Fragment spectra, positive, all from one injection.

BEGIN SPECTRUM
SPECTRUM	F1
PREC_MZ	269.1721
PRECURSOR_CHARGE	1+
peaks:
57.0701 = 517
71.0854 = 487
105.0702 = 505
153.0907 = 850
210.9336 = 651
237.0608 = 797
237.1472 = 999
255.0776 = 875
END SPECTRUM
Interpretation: Tentative composition C13H26NaO4+. Possibly formed in the source. It comes off at 12.4 min. Collision energy 32.

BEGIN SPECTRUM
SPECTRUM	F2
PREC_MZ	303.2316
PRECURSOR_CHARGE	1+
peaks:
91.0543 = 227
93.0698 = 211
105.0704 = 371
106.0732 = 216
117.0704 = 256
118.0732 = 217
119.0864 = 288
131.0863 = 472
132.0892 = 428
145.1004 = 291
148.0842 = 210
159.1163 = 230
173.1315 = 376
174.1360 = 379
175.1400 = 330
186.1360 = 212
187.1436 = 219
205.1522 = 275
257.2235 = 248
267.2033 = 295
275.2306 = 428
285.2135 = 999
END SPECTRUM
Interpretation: Low-mass fragments fit 117.0704 C9H9+, 105.0704 C8H9+, 93.0698 C7H9+, 91.0543 C7H7+. No confident formula. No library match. The spectrum may be mixed. It comes off at 12.4 min. Collision energy 32.

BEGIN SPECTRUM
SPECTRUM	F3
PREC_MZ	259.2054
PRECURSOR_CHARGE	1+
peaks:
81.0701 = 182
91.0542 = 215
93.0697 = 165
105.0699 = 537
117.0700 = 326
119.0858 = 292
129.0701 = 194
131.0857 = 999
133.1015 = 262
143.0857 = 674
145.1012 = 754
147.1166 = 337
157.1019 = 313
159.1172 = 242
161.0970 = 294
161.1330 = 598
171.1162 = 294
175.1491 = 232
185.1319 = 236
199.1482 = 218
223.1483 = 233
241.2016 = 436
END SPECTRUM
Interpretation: Ranked ion formulas (unconfirmed): C18H27O+ (score 0.80, explains 73%). Assuming C18H27O+: fragments: 199.1482 C15H19+, 185.1319 C14H17+, 175.1491 C13H19+, 171.1162 C13H15+, 161.1330 C12H17+, 161.0970 C11H13O+, 159.1172 C12H15+, 157.1019 C12H13+, 147.1166 C11H15+, 145.1012 C11H13+, 143.0857 C11H11+, 133.1015 C10H13+, 131.0857 C10H11+, 129.0701 C10H9+, 119.0858 C9H11+, 117.0700 C9H9+, 105.0699 C8H9+, 93.0697 C7H9+, 91.0542 C7H7+, 81.0701 C6H9+. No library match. It comes off at 12.4 min. Collision energy 32.

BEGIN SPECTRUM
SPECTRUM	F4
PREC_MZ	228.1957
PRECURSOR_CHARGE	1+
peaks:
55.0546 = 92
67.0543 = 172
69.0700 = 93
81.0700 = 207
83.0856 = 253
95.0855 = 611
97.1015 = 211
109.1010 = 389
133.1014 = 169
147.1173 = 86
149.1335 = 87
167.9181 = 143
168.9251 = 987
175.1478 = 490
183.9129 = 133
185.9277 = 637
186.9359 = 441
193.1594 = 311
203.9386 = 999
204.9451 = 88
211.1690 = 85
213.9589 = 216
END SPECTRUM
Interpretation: Ion formula C13H26NO2+; adduct and structure open. It comes off at 12.4 min. Collision energy 32.

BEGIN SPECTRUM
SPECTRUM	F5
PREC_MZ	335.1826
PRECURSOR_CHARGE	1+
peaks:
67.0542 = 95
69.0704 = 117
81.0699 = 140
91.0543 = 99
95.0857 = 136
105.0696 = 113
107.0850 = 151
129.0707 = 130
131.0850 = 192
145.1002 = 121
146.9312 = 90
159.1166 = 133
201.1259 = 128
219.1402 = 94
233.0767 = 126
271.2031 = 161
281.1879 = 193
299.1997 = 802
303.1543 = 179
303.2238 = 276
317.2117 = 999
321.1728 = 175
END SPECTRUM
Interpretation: Tentative composition C17H28NaO5+. The call may need more than this one scan. The spectrum may be mixed. It comes off at 12.4 min. Collision energy 32.

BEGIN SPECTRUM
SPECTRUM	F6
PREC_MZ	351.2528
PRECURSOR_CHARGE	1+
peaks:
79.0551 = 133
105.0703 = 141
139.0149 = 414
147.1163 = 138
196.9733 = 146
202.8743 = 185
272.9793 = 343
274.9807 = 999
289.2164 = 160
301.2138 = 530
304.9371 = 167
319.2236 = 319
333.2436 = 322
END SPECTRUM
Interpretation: Ion formula C21H35O4+; adduct and structure open. A better scan would help confirm this. The spectrum may be mixed. It comes off at 12.5 min. Collision energy 32.

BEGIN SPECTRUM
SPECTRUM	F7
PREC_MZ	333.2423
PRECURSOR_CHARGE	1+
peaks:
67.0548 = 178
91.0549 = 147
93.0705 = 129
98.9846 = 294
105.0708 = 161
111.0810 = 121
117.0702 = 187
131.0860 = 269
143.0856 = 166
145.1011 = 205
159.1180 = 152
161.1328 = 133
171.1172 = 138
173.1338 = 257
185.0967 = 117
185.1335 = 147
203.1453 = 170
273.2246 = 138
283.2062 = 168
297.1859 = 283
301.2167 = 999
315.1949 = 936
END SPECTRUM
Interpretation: Mass differences fit CH4O to 301.2167. Low-mass fragments fit 171.1172 C13H15+, 161.1328 C12H17+, 145.1011 C11H13+, 143.0856 C11H11+, 131.0860 C10H11+, 117.0702 C9H9+, 111.0810 C7H11O+, 93.0705 C7H9+, 67.0548 C5H7+. No confident formula. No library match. It comes off at 12.5 min. Collision energy 32.

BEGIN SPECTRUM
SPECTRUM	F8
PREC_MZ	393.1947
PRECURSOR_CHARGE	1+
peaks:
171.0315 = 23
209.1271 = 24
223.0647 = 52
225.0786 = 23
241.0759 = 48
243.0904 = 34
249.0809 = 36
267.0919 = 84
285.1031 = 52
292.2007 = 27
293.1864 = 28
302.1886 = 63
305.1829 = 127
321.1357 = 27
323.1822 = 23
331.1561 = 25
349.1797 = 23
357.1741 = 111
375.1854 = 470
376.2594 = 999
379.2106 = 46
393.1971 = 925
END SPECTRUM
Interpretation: Mass differences fit H2O to 375.1854. No confident formula. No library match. The spectrum may be mixed. It comes off at 12.5 min. Collision energy 32.

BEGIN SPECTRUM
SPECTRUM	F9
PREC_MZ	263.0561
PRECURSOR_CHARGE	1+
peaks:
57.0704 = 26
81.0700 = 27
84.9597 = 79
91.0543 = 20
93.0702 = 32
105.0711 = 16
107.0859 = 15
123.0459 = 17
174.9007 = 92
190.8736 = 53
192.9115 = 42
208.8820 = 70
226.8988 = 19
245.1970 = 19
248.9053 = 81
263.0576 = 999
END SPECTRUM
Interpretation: Reads as inorganic or metal-containing ion. (p = 0.80) The spectrum may be mixed. It comes off at 12.5 min. Collision energy 32.

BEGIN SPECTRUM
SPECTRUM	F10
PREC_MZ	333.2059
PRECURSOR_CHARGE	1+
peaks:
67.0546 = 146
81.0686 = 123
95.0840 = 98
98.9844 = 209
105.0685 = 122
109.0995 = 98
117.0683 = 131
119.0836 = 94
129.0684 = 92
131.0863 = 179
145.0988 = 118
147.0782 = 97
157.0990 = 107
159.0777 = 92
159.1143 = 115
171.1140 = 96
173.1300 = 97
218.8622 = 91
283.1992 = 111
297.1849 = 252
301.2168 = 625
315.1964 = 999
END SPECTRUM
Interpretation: Ion formula C20H29O4+; adduct and structure open. The spectrum may be mixed. It comes off at 12.5 min. Collision energy 32.

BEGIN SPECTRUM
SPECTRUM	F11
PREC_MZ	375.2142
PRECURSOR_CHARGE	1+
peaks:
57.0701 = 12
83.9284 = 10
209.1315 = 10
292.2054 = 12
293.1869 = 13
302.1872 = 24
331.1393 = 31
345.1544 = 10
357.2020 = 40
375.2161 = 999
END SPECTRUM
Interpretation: Ion formula C20H32NaO5+; adduct and structure open. It comes off at 12.5 min. Collision energy 32.

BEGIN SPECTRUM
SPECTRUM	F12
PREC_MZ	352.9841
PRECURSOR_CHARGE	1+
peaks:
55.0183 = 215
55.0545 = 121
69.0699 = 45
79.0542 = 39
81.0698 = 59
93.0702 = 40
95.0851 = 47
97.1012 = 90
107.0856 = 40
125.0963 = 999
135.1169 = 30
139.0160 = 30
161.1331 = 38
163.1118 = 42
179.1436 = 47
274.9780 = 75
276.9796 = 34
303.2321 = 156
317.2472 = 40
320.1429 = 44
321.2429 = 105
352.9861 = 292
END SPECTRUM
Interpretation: Reads as inorganic or metal-containing ion. A better scan would help confirm this. (p = 0.78) The spectrum may be mixed. It comes off at 12.5 min. Collision energy 32.

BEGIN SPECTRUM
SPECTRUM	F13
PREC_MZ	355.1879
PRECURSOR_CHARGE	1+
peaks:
55.0178 = 9 C3H3O+
125.0963 = 19 C8H13O+
126.0997 = 18
204.7792 = 11
285.1490 = 21 C18H21O3+ (C2H7NaO lost)
286.1202 = 21
337.1785 = 19 C20H26NaO3+ (H2O lost)
355.1889 = 999 C20H28NaO4+ (precursor)
END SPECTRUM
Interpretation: Tentative composition C20H28NaO4+. (p = 0.80). It comes off at 12.5 min. Collision energy 32.

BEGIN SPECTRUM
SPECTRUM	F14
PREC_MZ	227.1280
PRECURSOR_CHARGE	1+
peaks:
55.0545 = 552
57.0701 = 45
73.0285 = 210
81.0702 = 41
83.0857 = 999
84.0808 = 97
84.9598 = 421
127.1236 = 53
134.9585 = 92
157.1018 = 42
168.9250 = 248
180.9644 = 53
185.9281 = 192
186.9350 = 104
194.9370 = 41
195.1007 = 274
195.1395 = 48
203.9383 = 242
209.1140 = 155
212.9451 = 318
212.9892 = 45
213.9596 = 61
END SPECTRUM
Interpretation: Ion C12H19O4+, likely [M+H]+ of C12H18O4; structure open. It comes off at 12.5 min. Collision energy 32.

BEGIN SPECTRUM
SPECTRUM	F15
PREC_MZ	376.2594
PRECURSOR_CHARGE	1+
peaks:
56.8899 = 6
57.0703 = 54 C4H9+ (*C(C)(C)C)
75.9257 = 6
94.0590 = 10
94.0696 = 8
125.0717 = 8 C6H9N2O+
126.0556 = 7 C6H8NO2+
209.1283 = 52 C11H17N2O2+ (C10H17NO lost)
218.1300 = 20
219.1151 = 7
275.1771 = 32
292.2008 = 43
293.1834 = 48
302.1857 = 101 C17H24N3O2+ (C4H10O lost)
358.2464 = 15
376.2609 = 999 C21H34N3O3+ (precursor)
END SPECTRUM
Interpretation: [M+H]+ of C21H33N3O3, probably CC(C)(C)C(=O)Nc1cc(NC(=O)C(C)(C)C)cc(NC(=O)C(C)(C)C)c1. Likely class: Benzene and substituted derivatives. (p = 0.74). It comes off at 12.5 min. Collision energy 32.
Ranked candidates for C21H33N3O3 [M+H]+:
- 74% CC(C)(C)C(=O)Nc1cc(NC(=O)C(C)(C)C)cc(NC(=O)C(C)(C)C)c1
- 26% something else

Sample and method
Mass spectrometer: Thermo Q Exactive HF-X Orbitrap
Sample: run type: pooled QC; chromatography: Reversed phase; Acquity UPLC HSS T3 C18 (100 x 2.1mm, 1.8um); material: Seminal plasma
Title: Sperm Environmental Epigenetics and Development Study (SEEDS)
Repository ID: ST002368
